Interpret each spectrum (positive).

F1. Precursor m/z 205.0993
strong (>30%): 146.0600 [C9H8NO+] 188.0702 [C11H10NO2+]
medium (5-30%): 115.0551 [C9H7+] 117.0578 118.0655 [C8H8N+] 132.0829 143.0710 143.9951 144.0793 [C10H10N+] 147.0667 170.0577 [C11H8NO+] 189.0736 190.0760 203.0459
-> Likely Tryptophan, NC(Cc1c[nH]c2ccccc12)C(=O)O (C11H12N2O2, [M+H]+). Class: Indoles and derivatives. Estimated probability 0.81. RT 1.2 min.
Candidates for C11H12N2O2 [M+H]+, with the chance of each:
  Tryptophan, NC(Cc1c[nH]c2ccccc12)C(=O)O: 0.81
  none of these: 0.19

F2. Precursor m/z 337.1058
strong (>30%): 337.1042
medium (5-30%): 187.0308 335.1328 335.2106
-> Tentative composition C18H18NaO5+. Another ion of the same compound would help confirm this. RT 1.7 min.

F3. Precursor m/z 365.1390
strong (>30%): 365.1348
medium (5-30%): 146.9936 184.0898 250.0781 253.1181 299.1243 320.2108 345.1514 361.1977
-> The ion is C20H22NaO5+. Another ion of the same compound would help confirm this. RT 1.9 min.

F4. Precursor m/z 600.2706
strong (>30%): 249.1122 [C14H17O4+]
medium (5-30%): 131.0824 187.0689 190.0610 203.0651 204.0784 [C15H10N+] 231.0980 [C14H15O3+] 250.1169 251.1258 [C14H19O4+] 267.1216 [C14H19O5+] 348.1941 353.1905 [C19H29O6+] 497.8013 514.1237
-> Tentatively Lyoniresinol 9'-glucoside, COc1cc(C2c3c(cc(OC)c(O)c3OC)CC(CO)C2COC2OC(CO)C(O)C(O)C2O)cc(OC)c1O or a related isomer (C28H38O13, [M+NH4]+). Class: Lignan glycosides. Estimated probability 0.56. RT 2.7 min.
Candidates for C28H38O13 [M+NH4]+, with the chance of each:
  Lyoniresinol 9'-glucoside, COc1cc(C2c3c(cc(OC)c(O)c3OC)CC(CO)C2COC2OC(CO)C(O)C(O)C2O)cc(OC)c1O: 0.56
  Lyoniresinol 9-glucoside, COc1cc(C2c3c(cc(OC)c(O)c3OC)CC(COC3OC(CO)C(O)C(O)C3O)C2CO)cc(OC)c1O: 0.16
  COc1cc(C2c3c(cc(OC)c(OC)c3O)CC(COC3OC(CO)C(O)C(O)C3O)C2CO)cc(O)c1OC: 0.06
  none of these: 0.22

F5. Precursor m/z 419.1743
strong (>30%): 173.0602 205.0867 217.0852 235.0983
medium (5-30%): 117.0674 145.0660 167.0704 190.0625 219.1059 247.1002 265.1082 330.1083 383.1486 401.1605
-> Reads as metal adduct ion. Estimated probability 0.55. RT 3.0 min.

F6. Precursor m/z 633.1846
strong (>30%): 633.1793 [C28H34NaO15+ precursor]
medium (5-30%): 104.0620 211.0928 248.0513 284.1529 315.1226 [C18H19O5+] 337.1100 347.1454 415.1653 417.1657 418.0555 452.1460 630.6453 631.2332
-> Likely Hesperidin, COc1ccc(C2CC(=O)c3c(O)cc(OC4OC(COC5OC(C)C(O)C(O)C5O)C(O)C(O)C4O)cc3O2)cc1O or a close isomer (C28H34O15, [M+Na]+). Another ion of the same compound would help confirm this. Estimated probability 0.77. RT 3.0 min.

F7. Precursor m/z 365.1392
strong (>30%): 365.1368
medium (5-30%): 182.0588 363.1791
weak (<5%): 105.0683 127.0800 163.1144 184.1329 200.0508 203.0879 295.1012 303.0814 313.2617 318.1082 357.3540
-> Tentative composition C20H22NaO5+. Another ion of the same compound would help confirm this. RT 3.4 min.

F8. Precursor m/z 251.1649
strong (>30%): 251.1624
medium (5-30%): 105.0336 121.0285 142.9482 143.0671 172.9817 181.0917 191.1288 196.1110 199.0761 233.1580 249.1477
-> Tentative composition C15H23O3+. A better scan would help confirm this. RT 3.8 min.

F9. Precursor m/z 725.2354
strong (>30%): 389.0867 419.1319 [C21H23O9+]
medium (5-30%): 346.0677 359.0398 361.0898 [C18H17O8+] 362.0920 365.1331 371.0688 372.0798 390.0909 404.1139 420.1409 428.0041 725.2294 [C33H41O18+ precursor]
-> Tentative composition C33H41O18+. Estimated probability 0.58. RT 3.8 min.
Candidates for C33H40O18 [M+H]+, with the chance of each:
  Natsudaidain 3-(4-O-3-hydroxy-3-methylglutaroylglucoside), COc1ccc(-c2oc3c(OC)c(OC)c(OC)c(OC)c3c(=O)c2OC2OC(CO)C(OC(=O)CC(C)(O)CC(=O)O)C(O)C2O)cc1OC: 0.22
  COc1ccc(-c2oc3c(OC)c(OC)c(OC)c(OC)c3c(=O)c2OC2OC(COC(=O)CC(C)(O)CC(=O)O)C(O)C(O)C2O)cc1OC: 0.06
  none of these: 0.72

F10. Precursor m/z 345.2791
strong (>30%): 226.2173 [C14H28NO+] 345.2744 [C18H37N2O4+ precursor]
medium (5-30%): 163.0750 [C10H11O2+] 227.2195
weak (<5%): 105.0323 117.0655 163.1086 190.8293 193.1323 229.2221 290.1833 293.2122 327.2578 343.2946
-> Likely CCCCCCCCCCCC(=O)NCCN(CCO)CC(=O)O or a close isomer (C18H36N2O4, [M+H]+). Estimated probability 0.74. RT 4.5 min.
Candidates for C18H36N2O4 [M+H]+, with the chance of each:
  CCCCCCCCCCCC(=O)NCCN(CCO)CC(=O)O: 0.74
  none of these: 0.26

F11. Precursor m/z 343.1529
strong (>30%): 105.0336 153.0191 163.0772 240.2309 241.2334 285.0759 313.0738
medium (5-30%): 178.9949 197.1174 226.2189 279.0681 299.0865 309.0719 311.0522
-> Tentative composition C20H23O5+. A better scan would help confirm this. RT 4.6 min.

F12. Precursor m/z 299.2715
strong (>30%): 240.2317 [C15H30NO+]
medium (5-30%): 241.2383 257.2463 [C16H33O2+] 299.2689 [C17H35N2O2+ precursor]
weak (<5%): 86.0664 114.9563 117.0935 121.0592 122.1048 136.0197 157.0891 179.0242 181.0863 244.9578
-> Tentative composition C17H35N2O2+. A better scan would help confirm this. Estimated probability 0.68. RT 4.7 min.

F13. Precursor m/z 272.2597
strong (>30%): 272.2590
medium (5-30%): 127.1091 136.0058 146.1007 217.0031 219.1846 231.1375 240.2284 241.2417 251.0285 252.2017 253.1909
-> The ion is C16H34NO2+. A better scan would help confirm this. RT 4.7 min.

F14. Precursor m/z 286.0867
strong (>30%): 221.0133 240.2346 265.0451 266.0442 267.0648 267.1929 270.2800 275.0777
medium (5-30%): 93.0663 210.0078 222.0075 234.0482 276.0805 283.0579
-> Tentative composition C16H13FNO3+. A better scan would help confirm this. Much of the strong signal is not assigned to this ion. RT 4.8 min.

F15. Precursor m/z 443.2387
strong (>30%): 399.1706 [C25H23N2O3+] 443.2322 [C28H31N2O3+ precursor]
medium (5-30%): 203.1077 [C13H15O2+] 214.8762 235.1353 257.2117 293.8286 340.1831 341.1041 355.1056 371.1484 400.1730 413.1863 [C26H25N2O3+] 414.1902
-> Tentative composition C28H31N2O3+. Estimated probability 0.34. RT 4.9 min.

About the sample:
Source: Homo sapiens
Instrument: maXis
Material: skin swab
Study: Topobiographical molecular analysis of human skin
